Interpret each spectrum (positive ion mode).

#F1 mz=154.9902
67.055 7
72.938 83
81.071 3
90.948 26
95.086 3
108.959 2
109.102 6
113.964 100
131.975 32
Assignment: Likely inorganic or metal-containing ion. Retention 75 s.

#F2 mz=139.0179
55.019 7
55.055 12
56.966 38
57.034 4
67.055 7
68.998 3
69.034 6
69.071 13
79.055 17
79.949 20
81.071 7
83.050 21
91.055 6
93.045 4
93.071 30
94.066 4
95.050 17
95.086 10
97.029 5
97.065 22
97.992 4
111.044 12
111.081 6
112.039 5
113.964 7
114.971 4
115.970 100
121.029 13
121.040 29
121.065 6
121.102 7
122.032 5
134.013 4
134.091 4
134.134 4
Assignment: Small ions: 55.055 C4H7+. Retention 75 s.

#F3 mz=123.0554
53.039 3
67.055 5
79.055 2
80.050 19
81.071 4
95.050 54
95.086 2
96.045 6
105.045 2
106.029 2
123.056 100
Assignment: Ion formula C6H7N2O+; adduct and structure open. Retention 76 s.

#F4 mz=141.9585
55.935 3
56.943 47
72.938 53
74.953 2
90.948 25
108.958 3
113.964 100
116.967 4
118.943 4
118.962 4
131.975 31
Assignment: Likely inorganic or metal-containing ion. Retention 76 s.

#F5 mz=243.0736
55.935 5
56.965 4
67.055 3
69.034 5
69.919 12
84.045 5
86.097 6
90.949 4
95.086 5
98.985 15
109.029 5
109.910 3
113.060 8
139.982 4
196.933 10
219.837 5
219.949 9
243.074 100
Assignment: Best ion formula, uncertain: C11H12N2NaO3+. This ion alone may not settle the call. Retention 76 s.

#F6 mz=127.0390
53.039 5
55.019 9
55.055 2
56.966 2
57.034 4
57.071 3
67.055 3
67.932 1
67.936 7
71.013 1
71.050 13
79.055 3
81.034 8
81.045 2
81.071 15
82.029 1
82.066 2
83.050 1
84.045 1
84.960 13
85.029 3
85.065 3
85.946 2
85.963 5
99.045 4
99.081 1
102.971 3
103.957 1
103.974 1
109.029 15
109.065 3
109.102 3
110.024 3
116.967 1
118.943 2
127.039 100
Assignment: Ion formula C6H7O3+; adduct and structure open. Retention 77 s.

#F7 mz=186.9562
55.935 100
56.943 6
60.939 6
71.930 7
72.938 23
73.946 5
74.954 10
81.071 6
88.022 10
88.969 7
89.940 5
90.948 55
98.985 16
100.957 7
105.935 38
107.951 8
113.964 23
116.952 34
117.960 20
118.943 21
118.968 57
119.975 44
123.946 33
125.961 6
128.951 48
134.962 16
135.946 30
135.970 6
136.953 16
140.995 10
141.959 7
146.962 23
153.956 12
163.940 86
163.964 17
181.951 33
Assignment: Likely inorganic or metal-containing ion. Retention 77 s.

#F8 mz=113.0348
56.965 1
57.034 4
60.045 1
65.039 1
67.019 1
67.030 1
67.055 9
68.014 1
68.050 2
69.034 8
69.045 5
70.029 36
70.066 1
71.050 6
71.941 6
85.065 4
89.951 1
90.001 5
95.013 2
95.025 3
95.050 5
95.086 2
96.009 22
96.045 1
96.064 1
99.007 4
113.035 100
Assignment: Tentatively Uracil, O=c1cc[nH]c(=O)[nH]1 (C4H4N2O2, [M+H]+). Class: Diazines. Retention 77 s.
Annotated peaks: 57.034 = C3H5O+; 68.014 = C3H2NO+; 69.045 = C3H5N2+; 70.029 = C3H4NO+; 95.025 = C4H3N2O+; 96.009 = C4H2NO2+; 113.035 = C4H5N2O2+ (precursor)
Candidates for C4H4N2O2 [M+H]+, with the chance of each: Uracil, O=c1cc[nH]c(=O)[nH]1 (54%); something else (46%)

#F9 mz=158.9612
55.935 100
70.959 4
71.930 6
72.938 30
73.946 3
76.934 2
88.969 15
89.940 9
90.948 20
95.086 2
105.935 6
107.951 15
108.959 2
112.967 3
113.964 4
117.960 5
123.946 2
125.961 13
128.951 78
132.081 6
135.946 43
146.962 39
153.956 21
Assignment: Likely inorganic or metal-containing ion. Retention 78 s.

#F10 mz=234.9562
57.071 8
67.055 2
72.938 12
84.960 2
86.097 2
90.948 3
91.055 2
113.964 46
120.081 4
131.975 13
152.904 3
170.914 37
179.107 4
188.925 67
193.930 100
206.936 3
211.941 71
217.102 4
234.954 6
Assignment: Likely inorganic or metal-containing ion. Retention 78 s.

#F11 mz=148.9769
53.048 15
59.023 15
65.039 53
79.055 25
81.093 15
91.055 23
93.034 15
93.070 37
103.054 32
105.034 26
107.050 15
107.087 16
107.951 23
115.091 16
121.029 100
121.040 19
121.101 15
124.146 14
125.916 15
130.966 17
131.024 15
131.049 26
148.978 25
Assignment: No confident match or formula. Retention 79 s.

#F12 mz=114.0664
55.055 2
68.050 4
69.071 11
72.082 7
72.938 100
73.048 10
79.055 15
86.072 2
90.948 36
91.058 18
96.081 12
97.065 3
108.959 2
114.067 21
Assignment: Ion formula C4H8N3O+; adduct and structure open. This scan alone may not settle the call. Retention 80 s.

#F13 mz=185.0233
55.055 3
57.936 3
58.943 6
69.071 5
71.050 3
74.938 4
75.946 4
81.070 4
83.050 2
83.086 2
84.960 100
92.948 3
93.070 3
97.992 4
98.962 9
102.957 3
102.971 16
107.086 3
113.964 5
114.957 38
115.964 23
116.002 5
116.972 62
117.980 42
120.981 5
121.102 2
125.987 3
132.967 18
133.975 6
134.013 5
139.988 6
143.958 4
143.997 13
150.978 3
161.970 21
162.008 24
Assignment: Likely inorganic or metal-containing ion. Retention 80 s.

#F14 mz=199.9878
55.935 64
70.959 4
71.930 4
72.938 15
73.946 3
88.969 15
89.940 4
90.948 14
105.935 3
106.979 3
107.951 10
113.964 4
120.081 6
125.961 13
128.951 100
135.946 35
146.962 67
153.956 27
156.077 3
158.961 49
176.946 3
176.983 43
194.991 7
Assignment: Likely inorganic or metal-containing ion. Retention 80 s.

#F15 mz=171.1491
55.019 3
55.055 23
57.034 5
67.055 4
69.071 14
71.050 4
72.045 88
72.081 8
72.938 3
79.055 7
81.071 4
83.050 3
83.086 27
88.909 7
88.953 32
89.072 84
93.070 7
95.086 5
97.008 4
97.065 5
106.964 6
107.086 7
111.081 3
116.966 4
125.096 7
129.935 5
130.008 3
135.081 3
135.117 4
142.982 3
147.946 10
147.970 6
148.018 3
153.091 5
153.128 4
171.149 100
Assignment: Ion C9H19N2O+, likely [M+H]+ of C9H18N2O; structure open. Retention 81 s.
Annotated peaks: 55.055 = C4H7+; 57.034 = C3H5O+; 67.055 = C5H7+; 69.071 = C5H9+; 72.045 = C3H6NO+; 72.081 = C4H10N+; 79.055 = C6H7+; 81.071 = C6H9+; 83.086 = C6H11+; 89.072 = C3H9N2O+; 93.070 = C7H9+; 95.086 = C7H11+; 97.065 = C6H9O+; 107.086 = C8H11+; 125.096 = C8H13O+; 171.149 = C9H19N2O+ (precursor)
Candidates for C9H18N2O [M+H]+, with the chance of each: 3-Cyclohexyl-1,1-dimethylurea, CN(C)C(=O)NC1CCCCC1 (39%); something else (61%)

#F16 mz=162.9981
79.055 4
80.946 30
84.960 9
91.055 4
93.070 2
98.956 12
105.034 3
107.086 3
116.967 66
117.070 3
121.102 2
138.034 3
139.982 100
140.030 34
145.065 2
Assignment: Likely inorganic or metal-containing ion. This scan alone may not settle the call. Retention 81 s.

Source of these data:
Organism or sample type: Mus musculus
Mass spectrometer: Q Exactive Plus
Extract: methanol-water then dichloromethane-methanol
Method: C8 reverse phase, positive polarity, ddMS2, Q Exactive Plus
Treatment: influenza A virus infection
Material: lung tissue
Health: influenza
Latitude and longitude as deposited: 35.19 N, 97.44 W
Project: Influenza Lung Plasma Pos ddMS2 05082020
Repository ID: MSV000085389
